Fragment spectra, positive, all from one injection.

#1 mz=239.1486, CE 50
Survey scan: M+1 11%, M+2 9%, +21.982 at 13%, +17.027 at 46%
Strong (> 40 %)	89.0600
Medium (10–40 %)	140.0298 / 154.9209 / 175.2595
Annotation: [M+H]+ of C10H22O6; best candidate, uncertain: pentaethylene glycol, OCCOCCOCCOCCOCCO. RT = 13.4 min.
Peak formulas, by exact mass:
- m/z 89.0600 C4H9O2+
Candidates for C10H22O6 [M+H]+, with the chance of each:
- pentaethylene glycol, OCCOCCOCCOCCOCCO (52%)
- not listed (48%)

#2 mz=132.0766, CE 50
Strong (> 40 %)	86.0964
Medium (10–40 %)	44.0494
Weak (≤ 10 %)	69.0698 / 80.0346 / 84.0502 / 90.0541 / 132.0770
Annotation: The ion is C4H10N3O2+. Some main peaks are unassigned, so the spectrum may be mixed. The spectrum may be mixed. RT = 13.4 min

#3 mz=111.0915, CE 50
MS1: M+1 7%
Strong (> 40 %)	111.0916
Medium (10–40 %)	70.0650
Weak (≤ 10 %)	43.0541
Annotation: The ion is C6H11N2+. This scan alone may not settle the call. RT = 13.4 min.
Peak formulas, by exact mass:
- m/z 111.0916 C6H11N2+ precursor
- m/z 70.0650 C4H8N+ (loss of C2H3N)
- m/z 43.0541 C3H7+ (loss of C3H4N2)

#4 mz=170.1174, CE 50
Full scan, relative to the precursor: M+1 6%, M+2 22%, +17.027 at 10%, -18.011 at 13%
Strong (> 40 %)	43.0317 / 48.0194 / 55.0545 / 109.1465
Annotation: Tentative composition C9H16NO2+. Some main peaks are unassigned, so the spectrum may be mixed. RT = 13.4 min

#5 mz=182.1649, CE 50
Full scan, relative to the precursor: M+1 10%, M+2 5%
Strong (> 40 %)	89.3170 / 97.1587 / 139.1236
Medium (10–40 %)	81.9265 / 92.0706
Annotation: Tentative composition C10H20N3+. Some main peaks are unassigned, so the spectrum may be mixed. RT = 13.4 min

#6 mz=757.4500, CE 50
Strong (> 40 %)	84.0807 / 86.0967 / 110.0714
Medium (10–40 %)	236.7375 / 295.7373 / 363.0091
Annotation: Low-mass fragments fit 110.0714 C5H8N3+, 86.0967 C5H12N+, 84.0807 C5H10N+. Often a marker: 110.0714 (histidine immonium), 86.0967 (leucine or isoleucine immonium), 84.0807 (lysine or pipecolate immonium); isomers are possible. No confident formula. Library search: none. RT = 13.4 min

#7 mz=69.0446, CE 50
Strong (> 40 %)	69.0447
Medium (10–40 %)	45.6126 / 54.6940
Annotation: The ion is C3H5N2+. May be an in-source fragment. RT = 13.4 min

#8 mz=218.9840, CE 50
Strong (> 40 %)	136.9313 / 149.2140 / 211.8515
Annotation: Likely inorganic or metal-containing ion. This scan alone may not settle the call. RT = 13.4 min

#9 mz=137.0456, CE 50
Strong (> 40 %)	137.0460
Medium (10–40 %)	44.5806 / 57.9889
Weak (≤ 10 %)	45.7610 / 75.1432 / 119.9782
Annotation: Tentative composition C5H5N4O+. May be an in-source fragment. RT = 13.4 min

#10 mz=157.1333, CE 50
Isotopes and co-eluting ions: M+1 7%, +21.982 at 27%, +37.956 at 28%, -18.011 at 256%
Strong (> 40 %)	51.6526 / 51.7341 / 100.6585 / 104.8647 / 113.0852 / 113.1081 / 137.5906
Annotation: Tentative composition C8H17N2O+. Some main peaks are unassigned, so the spectrum may be mixed. RT = 13.4 min

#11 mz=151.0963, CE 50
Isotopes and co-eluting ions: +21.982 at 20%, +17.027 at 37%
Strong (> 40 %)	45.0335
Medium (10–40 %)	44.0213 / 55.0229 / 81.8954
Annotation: C6H15O4+; most likely C6H14O4 as [M+H]+. No structure assigned. RT = 13.4 min.
Peak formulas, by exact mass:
- m/z 45.0335 C2H5O+
Candidates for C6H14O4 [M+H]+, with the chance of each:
- Triethylene glycol, OCCOCCOCCO (35%)
- 2,4-dimethoxybutane-1,3-diol, COCC(O)C(CO)OC (3%)
- not listed (62%)

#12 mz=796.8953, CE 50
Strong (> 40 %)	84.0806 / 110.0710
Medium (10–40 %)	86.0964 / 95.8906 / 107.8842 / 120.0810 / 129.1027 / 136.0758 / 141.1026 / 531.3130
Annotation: Low-mass fragments fit 141.1026 C7H13N2O+, 136.0758 C8H10NO+, 120.0810 C8H10N+, 110.0710 C5H8N3+, 86.0964 C5H12N+, 84.0806 C5H10N+. Often a marker: 136.0758 (tyrosine immonium), 120.0810 (phenylalanine immonium), 110.0710 (histidine immonium); isomers are possible. No confident formula. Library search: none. The spectrum may be mixed. RT = 13.4 min

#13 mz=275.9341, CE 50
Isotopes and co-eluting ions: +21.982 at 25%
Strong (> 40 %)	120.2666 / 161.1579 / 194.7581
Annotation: Likely inorganic or metal-containing ion. This scan alone may not settle the call. RT = 13.4 min

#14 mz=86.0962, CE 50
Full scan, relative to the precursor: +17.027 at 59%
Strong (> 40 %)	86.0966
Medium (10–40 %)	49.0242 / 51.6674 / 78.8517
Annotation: The ion is C5H12N+. This scan alone may not settle the call. RT = 13.4 min

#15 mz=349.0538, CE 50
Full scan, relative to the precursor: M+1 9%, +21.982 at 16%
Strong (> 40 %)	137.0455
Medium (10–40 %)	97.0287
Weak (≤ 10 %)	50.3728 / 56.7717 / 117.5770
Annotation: [M+H]+ of C10H13N4O8P, probably Inosine-5'-monophosphate, O=c1nc[nH]c2c1ncn2C1OC(COP(=O)(O)O)C(O)C1O. RT = 13.4 min.
Peak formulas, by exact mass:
- m/z 137.0455 C5H5N4O+ from *n1cnc2c(=O)nc[nH]c21
- m/z 97.0287 C5H5O2+
Candidates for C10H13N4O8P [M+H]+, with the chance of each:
- Inosine-5'-monophosphate, O=c1nc[nH]c2c1ncn2C1OC(COP(=O)(O)O)C(O)C1O (88%)
- not listed (12%)

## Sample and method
Organism: Homo sapiens (uninfected)
Mass spectrometer: Thermo Orbitrap Exploris 240
Sample: time: 12 h; health: uninfected; material: red blood cells; dose: 41 µM; chromatography: HILIC; Atlantis Premier BEH Z-HILIC (100 x 2.1mm, 1.7um)
Data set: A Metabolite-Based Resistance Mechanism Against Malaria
